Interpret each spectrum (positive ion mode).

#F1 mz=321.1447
229.1003 8
231.1577 7
259.1506 4
275.1013 5
275.1376 6
277.1569 5
289.1187 20 C15H17N2O4+ (loss of CH4O)
303.0966 8
303.1345 31 C16H19N2O4+ (loss of H2O)
321.1461 100 C16H21N2O5+ precursor
Interpretation: Composition C16H21N2O5+; not identified further. This scan alone may not settle the call. Retention time: 2.8 min.

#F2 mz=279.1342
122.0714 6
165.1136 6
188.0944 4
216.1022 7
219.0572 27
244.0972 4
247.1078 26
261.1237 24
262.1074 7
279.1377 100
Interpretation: Precursor loses NH3 to 262.1074, H2O to 261.1237, CH4O to 247.1078, H2O + NH3 to 244.0972. Fragments with one fitting formula: 122.0714 C6H8N3+. Formula: undetermined. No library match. Retention time: 2.8 min.

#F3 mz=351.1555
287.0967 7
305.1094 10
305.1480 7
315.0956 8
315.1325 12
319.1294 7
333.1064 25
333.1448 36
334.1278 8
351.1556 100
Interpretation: Ion formula probably C17H23N2O6+. This scan alone may not settle the call. Retention time: 2.9 min.

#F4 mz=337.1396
273.1184 11
274.1072 10 C15H16NO4+ (loss of CH5NO2)
277.1176 8 C14H17N2O4+ (loss of C2H4O2)
291.1327 15
301.1152 10
319.0885 7
319.1286 45 C16H19N2O5+ (loss of H2O)
319.1664 11
320.1147 9
337.1390 100 C16H21N2O6+ precursor
Interpretation: Ion formula probably C16H21N2O6+. Retention time: 2.9 min.

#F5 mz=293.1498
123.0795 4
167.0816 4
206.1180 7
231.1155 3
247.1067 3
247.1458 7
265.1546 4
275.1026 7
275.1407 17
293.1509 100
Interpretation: Composition C15H21N2O4+; not identified further. This scan alone may not settle the call. Retention time: 2.9 min.

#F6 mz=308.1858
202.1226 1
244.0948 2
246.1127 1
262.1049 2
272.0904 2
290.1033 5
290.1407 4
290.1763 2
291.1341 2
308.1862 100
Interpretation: Ion formula probably C17H26NO4+. Retention time: 2.9 min.

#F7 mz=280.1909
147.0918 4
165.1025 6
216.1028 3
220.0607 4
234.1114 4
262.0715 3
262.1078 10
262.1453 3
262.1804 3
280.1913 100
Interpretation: Ion formula probably C16H26NO3+. This scan alone may not settle the call. Retention time: 2.9 min.

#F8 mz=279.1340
149.0236 4 C8H5O3+ (loss of C6H14N2O)
190.1226 5 C12H16NO+ (loss of C2H3NO3)
219.0571 33
233.1313 7
234.1120 4 C13H16NO3+ (loss of CH3NO)
235.1450 5 C13H19N2O2+ (loss of CO2)
243.1131 5 C14H15N2O2+ (loss of 2 H2O)
261.1236 29 C14H17N2O3+ (loss of H2O)
262.1078 5 C14H16NO4+ (loss of NH3)
279.1349 100 C14H19N2O4+ precursor
Interpretation: Ion formula probably C14H19N2O4+. This scan alone may not settle the call. Retention time: 3.0 min.

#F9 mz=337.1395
273.1188 7
275.1388 7 C15H19N2O3+ (loss of CH2O3)
277.1171 5
291.1318 9
301.1155 6
305.1127 10 C15H17N2O5+ (loss of CH4O)
319.1282 29 C16H19N2O5+ (loss of H2O)
319.1653 6
320.1138 6 C16H18NO6+ (loss of NH3)
337.1390 100 C16H21N2O6+ precursor
Interpretation: C16H21N2O6+; most likely C16H20N2O6 as [M+H]+. No structure assigned. Retention time: 3.0 min.

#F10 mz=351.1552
176.1439 5 C12H18N+ (loss of C5H5NO6)
287.1000 5
287.1273 5
301.1182 16 C16H17N2O4+ (loss of CH6O2)
305.1082 5
315.1305 5
319.1291 56 C16H19N2O5+ (loss of CH4O)
333.1053 12
333.1441 23 C17H21N2O5+ (loss of H2O)
351.1556 100 C17H23N2O6+ precursor
Interpretation: Ion formula probably C17H23N2O6+. Retention time: 3.0 min.

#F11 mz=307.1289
168.0654 7 C8H10NO3+ (loss of C7H9NO2)
173.0965 7 C12H13O+ (loss of C3H6N2O4)
247.1104 6
261.1226 15
275.1031 7 C14H15N2O4+ (loss of CH4O)
289.0808 6
289.1181 32 C15H17N2O4+ (loss of H2O)
289.1544 15
290.1031 7 C15H16NO5+ (loss of NH3)
307.1293 100 C15H19N2O5+ precursor
Interpretation: Ion formula probably C15H19N2O5+. Retention time: 3.0 min.

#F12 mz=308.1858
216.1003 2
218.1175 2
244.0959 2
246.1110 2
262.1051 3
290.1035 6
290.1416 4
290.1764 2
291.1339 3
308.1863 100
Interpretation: Composition C17H26NO4+; not identified further. This scan alone may not settle the call. Retention time: 3.0 min.

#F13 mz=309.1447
113.0346 9 C4H5N2O2+ (loss of C11H16O3)
123.0792 10
263.1380 9
273.0868 8
273.1226 11 C15H17N2O3+ (loss of 2 H2O)
291.0976 41
291.1341 41 C15H19N2O4+ (loss of H2O)
292.0818 21
292.1182 8 C15H18NO5+ (loss of NH3)
309.1450 100 C15H21N2O5+ precursor
Interpretation: Composition C15H21N2O5+; not identified further. This scan alone may not settle the call. Retention time: 3.1 min.

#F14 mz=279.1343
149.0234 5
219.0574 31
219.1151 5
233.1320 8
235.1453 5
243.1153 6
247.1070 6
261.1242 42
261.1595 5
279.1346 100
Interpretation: Ion formula probably C14H19N2O4+. This scan alone may not settle the call. Retention time: 3.1 min.

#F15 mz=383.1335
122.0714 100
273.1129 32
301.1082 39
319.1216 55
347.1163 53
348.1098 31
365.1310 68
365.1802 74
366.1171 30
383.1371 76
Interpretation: Reads as calcium adduct ion (CaC13H26N3O6Na+). Retention time: 3.1 min.

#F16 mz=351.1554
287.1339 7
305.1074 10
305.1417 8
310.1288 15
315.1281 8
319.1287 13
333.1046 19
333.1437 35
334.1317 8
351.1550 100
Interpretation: Ion formula probably C17H23N2O6+. Retention time: 3.1 min.

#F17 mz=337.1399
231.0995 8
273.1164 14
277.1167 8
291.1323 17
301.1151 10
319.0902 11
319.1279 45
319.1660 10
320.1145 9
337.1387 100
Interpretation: Ion formula probably C16H21N2O6+. Retention time: 3.1 min.

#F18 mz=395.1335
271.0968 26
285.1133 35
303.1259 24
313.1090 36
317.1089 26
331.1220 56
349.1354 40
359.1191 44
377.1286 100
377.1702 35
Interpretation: Formula: undetermined. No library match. Retention time: 3.1 min.

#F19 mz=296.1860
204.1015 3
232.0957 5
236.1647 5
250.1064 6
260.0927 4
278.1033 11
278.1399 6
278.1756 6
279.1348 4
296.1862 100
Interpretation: Ion formula probably C16H26NO4+. Retention time: 3.2 min.

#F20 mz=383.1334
215.1066 36 C14H15O2+ (loss of C4H8O7)
227.1065 39 C15H15O2+ (loss of C3H8O7)
273.1128 59 C16H17O4+ (loss of C2H6O5)
301.1083 49
319.1201 74
337.1325 44
347.1163 69
365.1284 100
366.1203 44
383.1356 99 C18H23O9+ precursor
Interpretation: C18H23O9+; most likely C18H22O9 as [M+H]+. No structure assigned. Retention time: 3.2 min.

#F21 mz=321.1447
180.0656 7 C9H10NO3+ (loss of C7H11NO2)
216.1026 7 C13H14NO2+ (loss of C3H7NO3)
245.1295 7 C14H17N2O2+ (loss of C2H4O3)
258.1126 9 C15H16NO3+ (loss of CH5NO2)
275.1365 7
289.0826 7
289.1186 20 C15H17N2O4+ (loss of CH4O)
303.0946 8
303.1335 28 C16H19N2O4+ (loss of H2O)
321.1450 100 C16H21N2O5+ precursor
Interpretation: C16H21N2O5+; most likely C16H20N2O5 as [M+H]+. No structure assigned. Retention time: 3.2 min.
Ranked candidates for C16H20N2O5 [M+H]+: CC1CCC2C(OC(=O)C23CCN=N3)C(C)(O)C12C=CC(=O)O2: 9%; COCCNC(=O)c1onc(-c2ccc(OC)cc2)c1C(C)O: 7%; CC1CCC2C(OC(=O)C23CCN=N3)C2(C)OC(=O)C=CC12O: 4%; none of these: 80%

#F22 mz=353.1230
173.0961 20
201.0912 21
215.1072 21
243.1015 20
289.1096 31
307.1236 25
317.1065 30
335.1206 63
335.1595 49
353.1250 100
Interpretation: Ion formula probably C17H21O8+. Retention time: 3.3 min.

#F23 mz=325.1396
173.0959 17 C12H13O+ (loss of C3H8N2O5)
241.1227 14
261.1157 17
262.1075 15 C14H16NO4+ (loss of CH5NO2)
279.1304 19
280.1173 14 C14H18NO5+ (loss of CH3NO)
289.1125 16
307.1275 51
308.1137 22 C15H18NO6+ (loss of NH3)
325.1412 100 C15H21N2O6+ precursor
Interpretation: Ion formula probably C15H21N2O6+. Retention time: 3.3 min.

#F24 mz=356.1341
275.0925 29 C15H15O5+ (loss of CH7NO3)
292.1198 49
303.0867 30 C16H15O6+ (loss of 2 H2O + NH3)
303.1233 37
320.1135 34 C16H18NO6+ (loss of 2 H2O)
321.0979 53 C16H17O7+ (loss of H2O + NH3)
321.1353 44
338.1246 100 C16H20NO7+ (loss of H2O)
338.1620 29
339.1061 56
Interpretation: Ion formula probably C16H22NO8+. Retention time: 3.3 min.

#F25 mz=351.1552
259.0989 7
287.1314 9
291.1323 7
301.1180 9 C16H17N2O4+ (loss of CH6O2)
305.1454 9
315.1283 7
319.1284 22 C16H19N2O5+ (loss of CH4O)
333.1040 13
333.1436 31
351.1549 100 C17H23N2O6+ precursor
Interpretation: Ion formula probably C17H23N2O6+. Retention time: 3.3 min.

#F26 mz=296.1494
149.0963 9 C10H13O+ (loss of C5H9NO4)
165.0907 12 C10H13O2+ (loss of C5H9NO3)
192.1019 10 C11H14NO2+ (loss of C4H8O3)
232.0969 11 C13H14NO3+ (loss of C2H8O2)
250.1080 23 C13H16NO4+ (loss of C2H6O)
250.1442 21 C14H20NO3+ (loss of CH2O2)
278.1032 25
278.1397 14 C15H20NO4+ (loss of H2O)
278.1757 15
296.1510 100 C15H22NO5+ precursor
Interpretation: C15H22NO5+; most likely C15H21NO5 as [M+H]+. No structure assigned. Retention time: 3.3 min.

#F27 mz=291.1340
121.0649 5 C8H9O+ (loss of C7H10N2O3)
187.0871 4 C11H11N2O+ (loss of C4H8O3)
230.1176 4 C14H16NO2+ (loss of CH3NO2)
245.1274 6
246.1125 9 C14H16NO3+ (loss of CH3NO)
273.0863 7
273.1222 13
273.1598 6
274.1074 12 C15H16NO4+ (loss of NH3)
291.1341 100 C15H19N2O4+ precursor
Interpretation: Composition C15H19N2O4+; not identified further. Retention time: 3.3 min.

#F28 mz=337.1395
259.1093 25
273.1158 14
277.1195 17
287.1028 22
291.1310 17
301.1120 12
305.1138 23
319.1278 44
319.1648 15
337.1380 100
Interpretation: Composition C16H21N2O6+; not identified further. Retention time: 3.4 min.

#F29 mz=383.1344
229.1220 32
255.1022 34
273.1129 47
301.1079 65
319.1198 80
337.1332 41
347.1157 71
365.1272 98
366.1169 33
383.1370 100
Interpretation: Formula: undetermined. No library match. Retention time: 3.4 min.

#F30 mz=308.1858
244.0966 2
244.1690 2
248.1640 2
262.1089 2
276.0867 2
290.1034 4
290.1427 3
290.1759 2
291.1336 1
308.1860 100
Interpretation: C17H26NO4+; most likely C17H25NO4 as [M+H]+. No structure assigned. Retention time: 3.4 min.

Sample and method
Source given for the study: environmental samples
Mass spectrometer: Q Exactive
Material: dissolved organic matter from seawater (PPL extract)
Extract: solid phase extraction (PPL), methanol
Method: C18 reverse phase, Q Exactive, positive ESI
Study: Lab ETNP 2017 and 2018
Accession: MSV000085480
